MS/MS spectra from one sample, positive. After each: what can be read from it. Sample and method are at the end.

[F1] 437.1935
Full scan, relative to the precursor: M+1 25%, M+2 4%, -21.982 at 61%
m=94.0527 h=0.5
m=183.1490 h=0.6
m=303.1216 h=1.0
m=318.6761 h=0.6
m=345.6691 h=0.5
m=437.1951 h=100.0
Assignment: Tentative composition C24H30NaO6+. A better scan would help confirm this. Elutes at 581 s. Energy setting: 35.

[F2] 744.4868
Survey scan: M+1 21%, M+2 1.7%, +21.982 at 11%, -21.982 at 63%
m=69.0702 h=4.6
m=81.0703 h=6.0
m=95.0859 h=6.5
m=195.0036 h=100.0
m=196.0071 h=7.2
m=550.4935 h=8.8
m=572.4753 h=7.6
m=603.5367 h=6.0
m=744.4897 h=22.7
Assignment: Tentative composition C38H73NaO10P+. Elutes at 590 s. Energy setting: 35.

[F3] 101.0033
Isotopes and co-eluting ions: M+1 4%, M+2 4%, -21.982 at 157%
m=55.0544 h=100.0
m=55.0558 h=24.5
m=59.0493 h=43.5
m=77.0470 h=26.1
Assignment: Ion formula C2H6NaOS+; adduct and structure open. Another ion of the same compound would help confirm this. Much of the strong signal is not assigned to this ion. Elutes at 594 s. Energy setting: 35.

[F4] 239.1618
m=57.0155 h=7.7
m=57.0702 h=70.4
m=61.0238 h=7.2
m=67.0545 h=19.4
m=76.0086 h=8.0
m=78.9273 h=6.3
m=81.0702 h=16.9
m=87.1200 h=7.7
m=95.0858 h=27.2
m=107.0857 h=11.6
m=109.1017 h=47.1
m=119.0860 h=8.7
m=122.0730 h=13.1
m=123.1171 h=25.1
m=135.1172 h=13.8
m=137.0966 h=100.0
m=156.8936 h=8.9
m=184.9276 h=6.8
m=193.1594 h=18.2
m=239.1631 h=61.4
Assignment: Fragments with one fitting formula: 57.0702 C4H9+. The spectrum may be mixed. Elutes at 596 s. Energy setting: 35.

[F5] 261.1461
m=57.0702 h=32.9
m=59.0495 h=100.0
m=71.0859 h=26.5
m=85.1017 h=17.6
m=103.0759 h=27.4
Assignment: Tentative composition C14H22NaO3+. Another ion of the same compound would help confirm this. Confidence 0.90. The spectrum may be mixed. Elutes at 599 s. Energy setting: 35.
Annotated peaks: 57.0702: C4H9+; 59.0495: C3H7O+; 71.0859: C5H11+; 85.1017: C6H13+; 103.0759: C5H11O2+

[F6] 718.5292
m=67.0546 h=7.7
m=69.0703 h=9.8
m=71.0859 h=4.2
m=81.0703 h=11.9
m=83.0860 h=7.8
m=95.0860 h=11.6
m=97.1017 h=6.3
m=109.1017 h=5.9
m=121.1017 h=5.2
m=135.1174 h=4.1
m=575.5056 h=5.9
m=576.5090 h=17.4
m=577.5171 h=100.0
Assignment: Fragments with one fitting formula: 121.1017 C9H13+, 109.1017 C8H13+, 97.1017 C7H13+, 95.0860 C7H11+, 83.0860 C6H11+, 81.0703 C6H9+, 69.0703 C5H9+, 67.0546 C5H7+. Elutes at 602 s. Energy setting: 35.

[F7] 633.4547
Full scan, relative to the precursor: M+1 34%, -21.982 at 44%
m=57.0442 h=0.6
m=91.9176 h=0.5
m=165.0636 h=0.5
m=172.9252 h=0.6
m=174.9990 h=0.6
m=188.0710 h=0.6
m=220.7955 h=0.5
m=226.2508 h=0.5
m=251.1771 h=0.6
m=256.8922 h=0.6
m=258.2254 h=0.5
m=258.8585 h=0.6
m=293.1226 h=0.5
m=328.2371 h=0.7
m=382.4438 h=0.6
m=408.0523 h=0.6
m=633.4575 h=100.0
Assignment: Ion formula C32H66NaO10+; adduct and structure open. Another ion of the same compound would help confirm this. Elutes at 603 s. Energy setting: 35.

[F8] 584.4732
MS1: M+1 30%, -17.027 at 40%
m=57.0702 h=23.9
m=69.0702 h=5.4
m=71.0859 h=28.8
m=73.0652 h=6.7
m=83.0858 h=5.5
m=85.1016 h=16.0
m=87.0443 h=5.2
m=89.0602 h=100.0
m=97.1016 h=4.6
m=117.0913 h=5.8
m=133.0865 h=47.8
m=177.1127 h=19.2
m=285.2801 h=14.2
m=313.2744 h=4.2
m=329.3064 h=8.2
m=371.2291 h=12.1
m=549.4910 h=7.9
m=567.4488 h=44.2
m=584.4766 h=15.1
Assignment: Tentatively CCCCCCCCCCCCCCOCCOCCOCCOCCOCCOCCOCCOCCO or a related isomer (C30H62O9, [M+NH4]+). Confidence 0.69. Elutes at 603 s. Energy setting: 35.
Annotated peaks: 57.0702: C4H9+; 69.0702: C5H9+; 71.0859: C5H11+; 73.0652: C4H9O+; 83.0858: C6H11+; 85.1016: C6H13+; 87.0443: C4H7O2+; 89.0602: C4H9O2+; 97.1016: C7H13+; 117.0913: C6H13O2+; 133.0865: C6H13O3+; 177.1127: C8H17O4+; 285.2801: C18H37O2+; 313.2744: C19H37O3+; 371.2291: C16H35O9+; 567.4488: C30H63O9+ loss of NH3; 584.4766: precursor
Candidates for C30H62O9 [M+NH4]+, with the chance of each: CCCCCCCCCCCCCCOCCOCCOCCOCCOCCOCCOCCOCCO (69%); not listed (31%)

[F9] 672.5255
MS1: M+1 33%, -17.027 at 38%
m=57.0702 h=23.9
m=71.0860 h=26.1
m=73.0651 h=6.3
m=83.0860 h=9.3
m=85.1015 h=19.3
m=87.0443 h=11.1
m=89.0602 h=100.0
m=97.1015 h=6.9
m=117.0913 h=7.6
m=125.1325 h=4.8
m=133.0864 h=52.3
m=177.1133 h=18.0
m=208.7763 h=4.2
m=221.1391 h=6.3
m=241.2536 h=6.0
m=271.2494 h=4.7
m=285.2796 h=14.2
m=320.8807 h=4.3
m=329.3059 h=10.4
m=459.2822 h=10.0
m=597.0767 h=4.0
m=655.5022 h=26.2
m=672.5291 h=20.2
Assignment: Tentatively CCCCCCCCCCCCCCOCCOCCOCCOCCOCCOCCOCCOCCOCCOCCO or a related isomer (C34H70O11, [M+NH4]+). Confidence 0.58. Elutes at 603 s. Energy setting: 35.
Annotated peaks: 57.0702: C4H9+; 71.0860: C5H11+; 73.0651: C4H9O+; 83.0860: C6H11+; 85.1015: C6H13+; 87.0443: C4H7O2+; 89.0602: C4H9O2+; 97.1015: C7H13+; 117.0913: C6H13O2+; 125.1325: C9H17+; 133.0864: C6H13O3+; 177.1133: C8H17O4+; 221.1391: C10H21O5+; 241.2536: C16H33O+; 285.2796: C18H37O2+; 329.3059: C20H41O3+; 459.2822: C20H43O11+; 655.5022: C34H71O11+ loss of NH3; 672.5291: precursor
Candidates for C34H70O11 [M+NH4]+, with the chance of each: CCCCCCCCCCCCCCOCCOCCOCCOCCOCCOCCOCCOCCOCCOCCO (58%); not listed (42%)

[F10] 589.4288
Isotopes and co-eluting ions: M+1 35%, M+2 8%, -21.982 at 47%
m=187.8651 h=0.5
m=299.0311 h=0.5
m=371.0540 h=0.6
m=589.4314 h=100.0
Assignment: Ion formula C30H62NaO9+; adduct and structure open. Another ion of the same compound would help confirm this. Elutes at 605 s. Energy setting: 35.

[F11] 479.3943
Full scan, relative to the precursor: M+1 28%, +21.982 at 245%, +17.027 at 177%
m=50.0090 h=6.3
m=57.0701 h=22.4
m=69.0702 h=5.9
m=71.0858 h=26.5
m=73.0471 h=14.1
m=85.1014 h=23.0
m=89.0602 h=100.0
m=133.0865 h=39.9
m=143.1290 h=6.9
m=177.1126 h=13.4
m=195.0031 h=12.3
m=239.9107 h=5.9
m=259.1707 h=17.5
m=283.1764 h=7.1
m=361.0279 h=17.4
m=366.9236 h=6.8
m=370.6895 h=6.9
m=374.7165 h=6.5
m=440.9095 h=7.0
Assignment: Tentatively 3,6,9,12,15,18-Hexaoxadotriacontan-1-ol, CCCCCCCCCCCCCCOCCOCCOCCOCCOCCOCCO or a related isomer (C26H54O7, [M+H]+). Class: Organooxygen compounds. Confidence 0.63. Elutes at 607 s. Energy setting: 35.
Annotated peaks: 57.0701: C4H9+; 69.0702: C5H9+; 71.0858: C5H11+; 85.1014: C6H13+; 283.1764: C12H27O7+
Candidates for C26H54O7 [M+H]+, with the chance of each: 3,6,9,12,15,18-Hexaoxadotriacontan-1-ol, CCCCCCCCCCCCCCOCCOCCOCCOCCOCCOCCO (63%); not listed (37%)

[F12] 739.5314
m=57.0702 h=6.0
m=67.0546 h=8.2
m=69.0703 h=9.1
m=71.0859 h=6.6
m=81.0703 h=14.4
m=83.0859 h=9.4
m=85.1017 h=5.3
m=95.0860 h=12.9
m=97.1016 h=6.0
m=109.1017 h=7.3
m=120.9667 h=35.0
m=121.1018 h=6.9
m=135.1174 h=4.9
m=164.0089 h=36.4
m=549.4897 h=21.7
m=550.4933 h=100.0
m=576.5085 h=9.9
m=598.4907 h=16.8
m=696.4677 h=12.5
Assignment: Ion formula C38H77NO10P+; adduct and structure open. The selected precursor is its M+1 isotope peak. The spectrum may be mixed. Elutes at 612 s. Energy setting: 35.

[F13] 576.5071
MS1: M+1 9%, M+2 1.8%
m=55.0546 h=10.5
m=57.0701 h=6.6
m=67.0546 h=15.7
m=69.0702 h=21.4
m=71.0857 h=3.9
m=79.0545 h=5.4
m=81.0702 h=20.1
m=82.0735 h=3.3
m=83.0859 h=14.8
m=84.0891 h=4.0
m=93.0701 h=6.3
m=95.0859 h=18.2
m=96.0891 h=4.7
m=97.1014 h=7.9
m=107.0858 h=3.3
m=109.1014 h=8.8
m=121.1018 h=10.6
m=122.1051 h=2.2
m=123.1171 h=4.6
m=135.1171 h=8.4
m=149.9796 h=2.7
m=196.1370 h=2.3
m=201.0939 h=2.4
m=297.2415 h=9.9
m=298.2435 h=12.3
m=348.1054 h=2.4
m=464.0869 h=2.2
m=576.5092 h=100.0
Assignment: Tentative composition C37H67O4+. Elutes at 612 s. Energy setting: 35.

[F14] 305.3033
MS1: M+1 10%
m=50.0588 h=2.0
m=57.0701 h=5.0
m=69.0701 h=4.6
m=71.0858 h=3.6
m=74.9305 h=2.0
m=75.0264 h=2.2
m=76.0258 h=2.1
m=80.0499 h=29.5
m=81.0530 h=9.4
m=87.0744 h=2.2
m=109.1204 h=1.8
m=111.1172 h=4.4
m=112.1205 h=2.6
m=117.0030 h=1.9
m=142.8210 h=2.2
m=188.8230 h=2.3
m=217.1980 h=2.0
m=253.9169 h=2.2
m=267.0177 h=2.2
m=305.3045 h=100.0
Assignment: [M]+ of C21H38N; probably Cetylpyridinium, CCCCCCCCCCCCCCCC[n+]1ccccc1 or a near isomer. The selected precursor is its M+1 isotope peak. Confidence 0.75. Elutes at 614 s. Energy setting: 35.

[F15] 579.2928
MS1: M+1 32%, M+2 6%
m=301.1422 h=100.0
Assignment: Tentative composition C32H44NaO8+. Confidence 0.74. Elutes at 616 s. Energy setting: 35.
Annotated peaks: 301.1422: C16H22NaO4+

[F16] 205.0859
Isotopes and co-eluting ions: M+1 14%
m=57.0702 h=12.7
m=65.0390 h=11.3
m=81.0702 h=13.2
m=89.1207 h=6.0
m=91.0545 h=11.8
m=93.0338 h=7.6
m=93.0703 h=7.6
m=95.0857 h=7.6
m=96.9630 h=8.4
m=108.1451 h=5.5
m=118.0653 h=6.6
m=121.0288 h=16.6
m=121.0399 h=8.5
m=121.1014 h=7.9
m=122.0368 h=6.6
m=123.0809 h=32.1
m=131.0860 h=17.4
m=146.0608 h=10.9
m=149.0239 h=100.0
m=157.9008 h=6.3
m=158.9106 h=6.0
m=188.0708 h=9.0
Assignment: [M+H-H2O]+ of C12H14O4; best candidate, uncertain: Monobutyl phthalate, CCCCOC(=O)c1ccccc1C(=O)O. Confidence 0.57. Elutes at 617 s. Energy setting: 35.
Annotated peaks: 57.0702: C4H9+; 65.0390: C5H5+; 81.0702: C6H9+; 91.0545: C7H7+; 93.0338: C6H5O+; 93.0703: C7H9+; 121.0288: C7H5O2+ loss of C5H8O; 121.1014: C9H13+ loss of C3O3; 123.0809: C8H11O+ loss of C4H2O2; 131.0860: C10H11+ loss of C2H2O3; 149.0239: C8H5O3+ loss of C4H8
Candidates for C12H14O4 [M+H-H2O]+, with the chance of each: Monobutyl phthalate, CCCCOC(=O)c1ccccc1C(=O)O (57%); Diethyl phthalate, CCOC(=O)c1ccccc1C(=O)OCC (4%); not listed (39%)

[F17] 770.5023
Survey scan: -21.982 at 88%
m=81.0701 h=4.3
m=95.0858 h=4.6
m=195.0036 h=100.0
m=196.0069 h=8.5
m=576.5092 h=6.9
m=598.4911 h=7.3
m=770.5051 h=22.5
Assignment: Tentative composition C40H75NaO10P+. Elutes at 618 s. Energy setting: 35.

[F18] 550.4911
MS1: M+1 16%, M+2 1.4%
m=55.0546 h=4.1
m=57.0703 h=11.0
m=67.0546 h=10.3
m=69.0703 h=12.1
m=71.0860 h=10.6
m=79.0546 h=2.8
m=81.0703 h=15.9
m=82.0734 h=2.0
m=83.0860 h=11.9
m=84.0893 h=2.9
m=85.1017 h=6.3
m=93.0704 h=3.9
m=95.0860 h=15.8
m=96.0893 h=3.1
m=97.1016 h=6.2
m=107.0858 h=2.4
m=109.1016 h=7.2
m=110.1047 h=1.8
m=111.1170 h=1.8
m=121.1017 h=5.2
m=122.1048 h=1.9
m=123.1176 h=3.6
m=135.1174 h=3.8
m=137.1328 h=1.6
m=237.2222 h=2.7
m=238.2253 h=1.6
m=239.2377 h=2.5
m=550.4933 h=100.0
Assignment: Tentative composition C35H65O4+. Elutes at 620 s. Energy setting: 35.

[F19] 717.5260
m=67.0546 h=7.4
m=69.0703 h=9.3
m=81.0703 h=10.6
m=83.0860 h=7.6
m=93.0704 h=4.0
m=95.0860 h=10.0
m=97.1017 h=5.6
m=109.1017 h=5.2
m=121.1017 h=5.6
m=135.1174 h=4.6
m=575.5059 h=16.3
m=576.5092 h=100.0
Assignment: Ion formula C39H75NO8P+; adduct and structure open. The selected precursor is its M+1 isotope peak. Elutes at 623 s. Energy setting: 35.

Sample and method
Organism or sample type: Vibrio cholerae
MS platform: Thermo Fusion Orbitrap
Material: bacterial cells
Strain: N16961 background
Method: rp pos
This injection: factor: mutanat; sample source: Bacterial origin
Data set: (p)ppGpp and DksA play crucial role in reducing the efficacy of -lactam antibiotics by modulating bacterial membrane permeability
